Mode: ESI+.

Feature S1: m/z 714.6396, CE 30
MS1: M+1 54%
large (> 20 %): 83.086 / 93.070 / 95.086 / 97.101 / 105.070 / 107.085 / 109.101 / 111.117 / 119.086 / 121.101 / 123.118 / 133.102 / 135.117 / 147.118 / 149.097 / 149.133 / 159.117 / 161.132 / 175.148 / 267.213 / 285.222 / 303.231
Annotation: Ion formula probably C46H84NO4+. tR 1160 s.
Peaks:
m/z 303.231 C20H31O2+
m/z 285.222 C20H29O+
m/z 175.148 C13H19+
m/z 161.132 C12H17+
m/z 159.117 C12H15+
m/z 149.097 C10H13O+
m/z 147.118 C11H15+
m/z 135.117 C10H15+
m/z 133.102 C10H13+
m/z 121.101 C9H13+
m/z 119.086 C9H11+
m/z 111.117 C8H15+
m/z 109.101 C8H13+
m/z 107.085 C8H11+
m/z 105.070 C8H9+
m/z 97.101 C7H13+
m/z 95.086 C7H11+
m/z 93.070 C7H9+
m/z 83.086 C6H11+

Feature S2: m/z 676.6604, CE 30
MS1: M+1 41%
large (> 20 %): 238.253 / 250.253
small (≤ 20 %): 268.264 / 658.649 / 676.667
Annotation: A weak lead: Cer 44:2;O2, C44H85NO3, [M+H]+. tR 1163 s.
Peaks:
m/z 676.667 precursor
m/z 658.649 C44H84NO2+ (loss of H2O)
m/z 268.264 C17H34NO+
m/z 250.253 C17H32N+
m/z 238.253 C16H32N+

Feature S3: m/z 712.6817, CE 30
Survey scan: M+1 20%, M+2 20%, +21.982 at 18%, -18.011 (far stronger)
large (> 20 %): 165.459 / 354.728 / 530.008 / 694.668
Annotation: Ion formula C44H90NO5+; adduct and structure open. A better scan would help confirm this. Much of the strong signal is not assigned to this ion. tR 1163 s.

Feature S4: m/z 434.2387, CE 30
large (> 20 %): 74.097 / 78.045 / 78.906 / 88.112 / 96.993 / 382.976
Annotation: Low-mass fragments fit 88.112 C5H14N+, 74.097 C4H12N+. Ranked ion formulas (unconfirmed): C20H36NO9+ (47% of fragment height). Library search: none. The spectrum may be mixed. tR 1163 s.

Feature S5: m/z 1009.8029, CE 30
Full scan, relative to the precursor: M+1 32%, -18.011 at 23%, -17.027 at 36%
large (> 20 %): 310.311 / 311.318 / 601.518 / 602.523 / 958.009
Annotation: Ion formula C59H111NO9P+; adduct and structure open. The selected precursor is its M+1 isotope peak. tR 1165 s.

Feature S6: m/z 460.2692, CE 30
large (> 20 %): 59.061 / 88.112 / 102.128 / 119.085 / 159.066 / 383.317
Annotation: Low-mass fragments fit 119.085 C9H11+, 102.128 C6H16N+, 88.112 C5H14N+, 59.061 C2H7N2+. No formula scored well. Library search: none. The spectrum may be mixed. tR 1165 s.

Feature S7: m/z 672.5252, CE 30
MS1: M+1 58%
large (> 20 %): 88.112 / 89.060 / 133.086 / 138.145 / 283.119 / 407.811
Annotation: Ion formula probably C34H74NO11+. tR 1169 s.
Peaks:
m/z 133.086 C6H13O3+
m/z 89.060 C4H9O2+

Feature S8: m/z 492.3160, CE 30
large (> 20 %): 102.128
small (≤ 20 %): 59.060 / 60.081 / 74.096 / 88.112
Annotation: Low-mass fragments fit 102.128 C6H16N+, 88.112 C5H14N+, 74.096 C4H12N+, 59.060 C2H7N2+. No formula scored well. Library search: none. The spectrum may be mixed. tR 1170 s.

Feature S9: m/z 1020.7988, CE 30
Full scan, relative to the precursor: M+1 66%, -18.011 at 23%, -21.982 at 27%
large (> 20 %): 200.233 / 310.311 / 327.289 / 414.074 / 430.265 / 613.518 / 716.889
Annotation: Ion formula probably C60H111NO9P+. tR 1170 s.
Peaks:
m/z 613.518 C40H69O4+
m/z 327.289 C20H39O3+
m/z 310.311 C20H40NO+
Chance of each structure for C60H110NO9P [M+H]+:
CCC=CCC=CCC=CCC=CCCCCCCC(=O)OCC(COP(=O)(O)OCCNC(=O)CCCCCCCCCCCCCCCCC)OC(=O)CCCCCCCCCCCCCCCC: 8%
CCC=CCC=CCC=CCC=CCCCCCCC(=O)OC(COC(=O)CCCCCCCCCCCCCCCC)COP(=O)(O)OCCNC(=O)CCCCCCCCCCCCCCCCC: 7%
none of these: 85%

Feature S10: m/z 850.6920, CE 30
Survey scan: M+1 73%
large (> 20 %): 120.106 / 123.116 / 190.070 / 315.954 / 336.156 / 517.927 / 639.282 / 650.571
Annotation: Ion formula C54H92NO6+; adduct and structure open. Likely class: Glycerolipids. A better scan would help confirm this. tR 1171 s.
Peaks:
m/z 650.571 C40H76NO5+
m/z 336.156 C18H24O6+•
m/z 190.070 C7H12NO5+
m/z 123.116 C9H15+

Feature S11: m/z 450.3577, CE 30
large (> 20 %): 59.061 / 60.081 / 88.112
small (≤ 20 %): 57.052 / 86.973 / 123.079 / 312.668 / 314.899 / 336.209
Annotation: Low-mass fragments fit 88.112 C5H14N+, 60.081 C3H10N+, 59.061 C2H7N2+. No formula scored well. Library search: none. The spectrum may be mixed. tR 1171 s.

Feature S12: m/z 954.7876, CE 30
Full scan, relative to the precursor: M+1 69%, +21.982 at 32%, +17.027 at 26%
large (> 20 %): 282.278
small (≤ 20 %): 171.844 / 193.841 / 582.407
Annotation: Likely formula C56H108NO8P ([M+H]+, ion C56H109NO8P+). tR 1171 s.
Peaks:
m/z 282.278 C18H36NO+
Chance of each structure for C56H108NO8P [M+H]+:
CCCCCCCCC=CCCCCCCCCCCCC(=O)OC(COC=CCCCCCCCCC(C)C)COP(=O)(O)OCCNC(=O)CCCCCCCCCCCCCCC: 9%
CCCCCC=CCC=CCCCCCCCCOCC(COP(=O)(O)OCCNC(=O)CCCCCCCCCCCCCCC)OC(=O)CCCCCCCCCCCCCCCC: 6%
none of these: 85%

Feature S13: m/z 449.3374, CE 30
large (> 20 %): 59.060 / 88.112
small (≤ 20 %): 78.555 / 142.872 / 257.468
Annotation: Ion formula probably C26H45N2O4+. The spectrum may be mixed. tR 1172 s.
Peaks:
m/z 88.112 C5H14N+
m/z 59.060 C2H7N2+

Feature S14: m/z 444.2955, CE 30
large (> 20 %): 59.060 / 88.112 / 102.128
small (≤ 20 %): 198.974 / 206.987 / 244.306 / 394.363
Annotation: Low-mass fragments fit 102.128 C6H16N+, 88.112 C5H14N+, 59.060 C2H7N2+. No formula scored well. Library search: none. The spectrum may be mixed. tR 1174 s.

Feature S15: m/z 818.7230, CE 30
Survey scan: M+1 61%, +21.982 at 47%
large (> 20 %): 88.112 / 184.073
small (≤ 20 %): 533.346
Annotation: Ion formula probably C51H96NO6+. tR 1175 s.
Peaks:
m/z 184.073 C9H12O4+•

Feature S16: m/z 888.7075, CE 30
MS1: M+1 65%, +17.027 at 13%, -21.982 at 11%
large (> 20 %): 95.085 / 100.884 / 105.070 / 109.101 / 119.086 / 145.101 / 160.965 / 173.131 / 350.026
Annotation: Ion formula probably C57H94NO6+. tR 1177 s.
Peaks:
m/z 145.101 C11H13+
m/z 119.086 C9H11+
m/z 109.101 C8H13+
m/z 105.070 C8H9+
m/z 95.085 C7H11+

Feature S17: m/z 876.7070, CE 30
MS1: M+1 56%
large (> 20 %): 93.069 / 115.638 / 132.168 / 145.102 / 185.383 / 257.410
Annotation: Ion formula probably C56H94NO6+. Much of the strong signal is not assigned to this ion. tR 1177 s.

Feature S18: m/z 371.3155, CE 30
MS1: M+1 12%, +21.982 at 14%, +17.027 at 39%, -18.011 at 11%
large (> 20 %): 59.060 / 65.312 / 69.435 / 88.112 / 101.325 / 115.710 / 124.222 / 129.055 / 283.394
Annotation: Ion formula probably C22H43O4+. The call may need more than this one scan. Much of the strong signal is not assigned to this ion. tR 1177 s.

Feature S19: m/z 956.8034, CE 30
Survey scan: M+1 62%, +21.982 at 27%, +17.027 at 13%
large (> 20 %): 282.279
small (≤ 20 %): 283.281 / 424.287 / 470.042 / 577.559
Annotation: Likely formula C56H110NO8P ([M+H]+, ion C56H111NO8P+). tR 1178 s.
Peaks:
m/z 282.279 C18H36NO+
Chance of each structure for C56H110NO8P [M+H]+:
CCCCCCCCC=CCCCCCCCCCCOCC(COP(=O)(O)OCCNC(=O)CCCCCCCCCCCCCCC)OC(=O)CCCCCCCCCCCCCC: 5%
CCCCCCCCC=CCCCCCCCCOCC(COP(=O)(O)OCCNC(=O)CCCCCCCCCCCCCCC)OC(=O)CCCCCCCCCCCCCCCC: 5%
CCCCCCC=CCCCCCCCCCCOCC(COP(=O)(O)OCCNC(=O)CCCCCCCCCCCCCCC)OC(=O)CCCCCCCCCCCCCCCC: 3%
none of these: 87%

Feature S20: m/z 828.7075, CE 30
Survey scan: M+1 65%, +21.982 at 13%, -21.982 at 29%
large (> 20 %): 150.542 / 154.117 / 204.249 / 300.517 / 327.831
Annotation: Ion formula probably C52H94NO6+. A better scan would help confirm this. Much of the strong signal is not assigned to this ion. tR 1178 s.

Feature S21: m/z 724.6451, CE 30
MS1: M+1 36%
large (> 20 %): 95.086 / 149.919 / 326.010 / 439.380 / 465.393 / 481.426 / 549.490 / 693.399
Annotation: Likely formula C44H82O6 ([M+NH4]+, ion C44H86NO6+). tR 1178 s.

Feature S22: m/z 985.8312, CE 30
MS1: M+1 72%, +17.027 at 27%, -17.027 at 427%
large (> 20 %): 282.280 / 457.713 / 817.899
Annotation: Ion formula probably C57H114N2O8P+. Another ion of the same compound would help confirm this. tR 1178 s.

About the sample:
Organism: Caenorhabditis elegans
MS platform: Thermo Orbitrap ID-X Tribrid
Time: day 1 adult
Material: whole worms (day 1 adults)
Method: positive mode lipidomics, C18
Genotype: osm-8(dr170) mutant
Medium: NGM plates with OP50, 51 mM NaCl
This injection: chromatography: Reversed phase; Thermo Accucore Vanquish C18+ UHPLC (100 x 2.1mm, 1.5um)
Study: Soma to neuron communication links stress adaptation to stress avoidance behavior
